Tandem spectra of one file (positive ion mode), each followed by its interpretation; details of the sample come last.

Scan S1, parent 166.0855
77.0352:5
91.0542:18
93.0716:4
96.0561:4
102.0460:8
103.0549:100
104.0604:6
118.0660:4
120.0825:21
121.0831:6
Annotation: Ion formula probably C9H12NO2+. This scan alone may not settle the call. Estimated probability 0.87. It comes off at 1.0 min.
Annotated peaks: m/z 118.0660 C8H8N+ (loss of CH4O2); m/z 103.0549 C8H7+ (loss of CH5NO2); m/z 91.0542 C7H7+ (loss of C2H5NO2)

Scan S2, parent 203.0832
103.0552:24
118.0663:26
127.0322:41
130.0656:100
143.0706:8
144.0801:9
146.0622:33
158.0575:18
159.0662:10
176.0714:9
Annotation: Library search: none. No confident formula. Low-mass fragments fit 130.0656 C9H8N+. It comes off at 2.3 min.

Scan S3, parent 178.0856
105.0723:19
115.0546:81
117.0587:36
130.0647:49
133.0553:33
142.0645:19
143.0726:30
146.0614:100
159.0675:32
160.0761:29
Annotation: Ion formula C10H12NO2+; adduct and structure open. Estimated probability 1.00. It comes off at 2.6 min.
Annotated peaks: m/z 160.0761 C10H10NO+ (loss of H2O); m/z 159.0675 C10H9NO+•; m/z 143.0726 C10H9N+•; m/z 142.0645 C10H8N+ (loss of 2 H2O); m/z 130.0647 C9H8N+ (loss of CH4O2); m/z 115.0546 C9H7+ (loss of CH5NO2)

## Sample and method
Organism: Mus musculus
MS platform: maXis 4G
Treatment: glycocholic acid gavage
Extract: methanol-water (7:3)
Material: colon
Study: Bile acids gavage experiment
MassIVE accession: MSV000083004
